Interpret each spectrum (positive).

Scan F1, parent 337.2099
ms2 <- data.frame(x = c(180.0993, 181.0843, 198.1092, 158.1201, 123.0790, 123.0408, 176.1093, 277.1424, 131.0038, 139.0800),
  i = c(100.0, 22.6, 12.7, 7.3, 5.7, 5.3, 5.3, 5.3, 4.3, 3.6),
  label = c("C8H15NNaO2+", NA, "C8H17NNaO3+", NA, NA, NA, NA, "C14H22NaO4+ (loss of C2H8N2)", NA, NA))
Which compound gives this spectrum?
Best ion formula, uncertain: C16H30N2NaO4+. Another ion of the same compound would help confirm this. Retention 137 s.

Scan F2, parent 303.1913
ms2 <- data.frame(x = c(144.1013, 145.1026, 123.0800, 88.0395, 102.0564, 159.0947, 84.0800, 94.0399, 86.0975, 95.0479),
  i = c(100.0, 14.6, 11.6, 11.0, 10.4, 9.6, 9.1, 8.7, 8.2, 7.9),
  label = c("C7H14NO2+", NA, NA, "C3H6NO2+", "C4H8NO2+", NA, "C5H10N+", NA, "C5H12N+", "C6H7O+"))
Identity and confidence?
Ion C14H27N2O5+, likely [M+H]+ of C14H26N2O5; structure open. Likely class: Carboxylic acids and derivatives. Retention 190 s.

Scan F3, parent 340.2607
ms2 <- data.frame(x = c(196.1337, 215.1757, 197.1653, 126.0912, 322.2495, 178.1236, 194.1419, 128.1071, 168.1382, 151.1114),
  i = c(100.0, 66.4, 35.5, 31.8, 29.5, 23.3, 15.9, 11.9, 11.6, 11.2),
  label = c("C11H18NO2+", "C11H23N2O2+", "C11H21N2O+", "C7H12NO+", "C18H32N3O2+ (loss of H2O)", "C11H16NO+", NA, "C7H14NO+", "C10H18NO+", "C10H15O+"))
What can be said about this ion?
Ion C18H34N3O3+, likely [M+H]+ of C18H33N3O3; structure open. Retention 194 s.

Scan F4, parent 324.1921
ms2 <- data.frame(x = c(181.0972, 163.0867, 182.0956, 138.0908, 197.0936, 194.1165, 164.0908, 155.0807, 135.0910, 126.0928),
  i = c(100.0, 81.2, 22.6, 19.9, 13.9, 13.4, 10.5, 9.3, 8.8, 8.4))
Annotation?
Tentative formulas, best first: C16H26N3O4+ (93% of fragment height). Retention 198 s.

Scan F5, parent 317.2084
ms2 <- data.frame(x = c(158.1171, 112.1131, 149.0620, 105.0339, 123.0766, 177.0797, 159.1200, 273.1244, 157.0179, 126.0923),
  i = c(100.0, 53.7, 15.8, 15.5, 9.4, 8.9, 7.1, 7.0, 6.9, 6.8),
  label = c("C8H16NO2+", "C7H14N+", NA, "C7H5O+", NA, NA, NA, NA, NA, "C7H12NO+"))
Best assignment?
Ion C15H29N2O5+, likely [M+H]+ of C15H28N2O5; structure open. Likely class: Carboxylic acids and derivatives. This scan alone may not settle the call. Retention 203 s.
Candidates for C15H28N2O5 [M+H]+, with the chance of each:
CC(C)CC(NC(=O)C(C)NC(CC(C)C)C(=O)O)C(=O)O (in silico) 0.08
CCC(C)C(NC(=O)C(C)NC(CC(C)C)C(=O)O)C(=O)O (in silico) 0.03
other 0.89

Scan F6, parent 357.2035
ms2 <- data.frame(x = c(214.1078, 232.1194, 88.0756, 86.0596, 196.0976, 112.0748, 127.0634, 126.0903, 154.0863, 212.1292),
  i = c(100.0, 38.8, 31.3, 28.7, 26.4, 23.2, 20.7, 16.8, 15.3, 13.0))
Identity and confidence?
Fragments with one fitting formula: 88.0756 C4H10NO+, 86.0596 C4H8NO+. Tentative formulas, best first: C17H29N2O6+ (93% of fragment height). Retention 205 s.

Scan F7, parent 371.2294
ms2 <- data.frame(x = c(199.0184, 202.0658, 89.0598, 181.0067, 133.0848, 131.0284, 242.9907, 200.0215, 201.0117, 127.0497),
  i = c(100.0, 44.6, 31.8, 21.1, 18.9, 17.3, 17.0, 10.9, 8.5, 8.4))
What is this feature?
Composition C16H35O9+; not identified further. Retention 206 s.

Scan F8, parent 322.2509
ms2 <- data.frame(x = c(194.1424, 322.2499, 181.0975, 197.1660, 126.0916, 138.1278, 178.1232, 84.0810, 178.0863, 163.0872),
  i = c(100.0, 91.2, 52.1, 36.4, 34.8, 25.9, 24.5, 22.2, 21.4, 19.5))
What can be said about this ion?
Tentative formulas, best first: C18H32N3O2+ (89% of fragment height). The first would be C18H31N3O2 as [M+H]+. Assuming C18H32N3O2+: fragments: 197.1660 C11H21N2O+, 181.0975 C9H13N2O2+, 178.1232 C11H16NO+, 178.0863 C10H12NO2+, 163.0872 C9H11N2O+, 138.1278 C9H16N+, 126.0916 C7H12NO+, 84.0810 C5H10N+. Retention 211 s.

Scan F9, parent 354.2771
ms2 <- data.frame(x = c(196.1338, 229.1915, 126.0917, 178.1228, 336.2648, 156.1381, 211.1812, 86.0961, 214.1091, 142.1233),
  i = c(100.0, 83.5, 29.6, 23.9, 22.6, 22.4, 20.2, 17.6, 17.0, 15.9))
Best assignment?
Neutral losses: H2O to 336.2648. Tentative formulas, best first: C19H36N3O3+ (91% of fragment height). The first would be C19H35N3O3 as [M+H]+. Assuming C19H36N3O3+: peaks explained: 336.2648 C19H34N3O2+, 229.1915 C12H25N2O2+, 211.1812 C12H23N2O+, 196.1338 C11H18NO2+, 178.1228 C11H16NO+, 156.1381 C9H18NO+, 142.1233 C8H16NO+, 126.0917 C7H12NO+, 86.0961 C5H12N+. Retention 213 s.

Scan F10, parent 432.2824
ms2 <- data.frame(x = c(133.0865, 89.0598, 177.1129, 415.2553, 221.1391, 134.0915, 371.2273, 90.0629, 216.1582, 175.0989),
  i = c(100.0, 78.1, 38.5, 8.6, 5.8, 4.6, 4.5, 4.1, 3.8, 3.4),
  label = c("C6H13O3+ (*CCOCCOCCO)", "C4H9O2+ (*CCOCCO)", "C8H17O4+ (*CCOCCOCCOCCO)", "C18H39O10+ (loss of NH3)", "C10H21O5+ (*CCOCCOCCOCCOCCO)", NA, "C16H35O9+ (*OCCOCCOCCOCCOCCOCCOCCOCCO)", NA, NA, NA))
Which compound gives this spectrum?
[M+NH4]+ of C18H38O10, probably Nonaethylene glycol, OCCOCCOCCOCCOCCOCCOCCOCCOCCO. Likely class: Organooxygen compounds. Retention 215 s.
Candidates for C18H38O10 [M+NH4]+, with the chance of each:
Nonaethylene glycol, OCCOCCOCCOCCOCCOCCOCCOCCOCCO 0.85
other 0.15

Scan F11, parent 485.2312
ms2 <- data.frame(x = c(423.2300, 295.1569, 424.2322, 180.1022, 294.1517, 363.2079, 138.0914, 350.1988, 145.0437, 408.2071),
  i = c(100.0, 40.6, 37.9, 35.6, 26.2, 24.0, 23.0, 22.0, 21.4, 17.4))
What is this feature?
Tentative formulas, best first: C23H37N2O7S+ (100% of fragment height). Retention 218 s.

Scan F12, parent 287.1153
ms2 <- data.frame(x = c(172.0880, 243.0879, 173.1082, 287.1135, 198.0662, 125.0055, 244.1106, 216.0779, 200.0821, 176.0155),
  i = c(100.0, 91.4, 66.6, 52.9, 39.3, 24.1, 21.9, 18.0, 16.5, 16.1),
  label = c("C10H10N3+", "C12H11N4O2+ (loss of C2H4O)", "C11H13N2+", "C14H15N4O3+ (precursor)", "C11H8N3O+ (loss of C3H7NO2)", NA, "C13H14N3O2+ (loss of HNCO)", "C11H10N3O2+ (loss of C3H5NO)", "C11H10N3O+ (loss of C3H5NO2)", NA))
Best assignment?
Tentatively 10-(2-hydroxyethyl)-7,8-dimethylbenzo[g]pteridine-2,4-dione, Cc1cc2nc3c(=O)[nH]c(=O)nc-3n(CCO)c2cc1C (C14H14N4O3, [M+H]+). Likely class: Pteridines and derivatives. Retention 218 s.
Candidates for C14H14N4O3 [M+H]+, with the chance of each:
10-(2-hydroxyethyl)-7,8-dimethylbenzo[g]pteridine-2,4-dione, Cc1cc2nc3c(=O)[nH]c(=O)nc-3n(CCO)c2cc1C 0.68
other 0.32

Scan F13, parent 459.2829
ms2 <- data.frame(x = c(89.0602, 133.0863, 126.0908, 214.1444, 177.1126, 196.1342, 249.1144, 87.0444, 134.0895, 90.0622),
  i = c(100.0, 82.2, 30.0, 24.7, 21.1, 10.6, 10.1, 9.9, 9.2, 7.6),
  label = c("C4H9O2+ (*CCOCCO)", "C6H13O3+ (*CCOCCOCCO)", NA, NA, "C8H17O4+ (*CCOCCOCCOCCO)", NA, "C14H17O4+", "C4H7O2+", NA, NA))
Which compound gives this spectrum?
[M+H]+ of C20H42O11, probably decaethylene glycol, OCCOCCOCCOCCOCCOCCOCCOCCOCCOCCO. Likely class: Organooxygen compounds. Retention 222 s.
Candidates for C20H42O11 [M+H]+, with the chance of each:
decaethylene glycol, OCCOCCOCCOCCOCCOCCOCCOCCOCCOCCO 0.82
other 0.18

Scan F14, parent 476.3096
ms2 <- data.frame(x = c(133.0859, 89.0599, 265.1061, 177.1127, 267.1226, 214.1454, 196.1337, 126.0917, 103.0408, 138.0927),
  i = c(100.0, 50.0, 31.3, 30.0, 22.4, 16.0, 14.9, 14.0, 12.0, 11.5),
  label = c("C6H13O3+ (*CCOCCOCCO)", "C4H9O2+ (*CCOCCO)", NA, "C8H17O4+ (*CCOCCOCCOCCO)", NA, "C11H20NO3+", "C11H18NO2+", NA, NA, NA))
Best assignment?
[M+NH4]+ of C20H42O11, probably decaethylene glycol, OCCOCCOCCOCCOCCOCCOCCOCCOCCOCCO. Retention 223 s.
Candidates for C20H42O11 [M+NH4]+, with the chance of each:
decaethylene glycol, OCCOCCOCCOCCOCCOCCOCCOCCOCCOCCO 0.85
other 0.15

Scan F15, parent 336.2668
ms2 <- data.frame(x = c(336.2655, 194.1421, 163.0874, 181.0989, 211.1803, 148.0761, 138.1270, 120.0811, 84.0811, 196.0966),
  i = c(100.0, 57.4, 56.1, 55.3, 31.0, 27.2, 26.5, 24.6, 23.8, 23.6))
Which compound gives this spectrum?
Fragments with one fitting formula: 84.0811 C5H10N+. Commonly read as 84.0811 (lysine or pipecolate immonium), though other structures fit. Tentative formulas, best first: C19H34N3O2+ (83% of fragment height). Retention 224 s.

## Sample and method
Species: Homo sapiens
Acquired on: maXis
Method: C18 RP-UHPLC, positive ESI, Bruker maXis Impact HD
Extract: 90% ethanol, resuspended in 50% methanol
Material: feces (swab extract)
Study: feeding study
MassIVE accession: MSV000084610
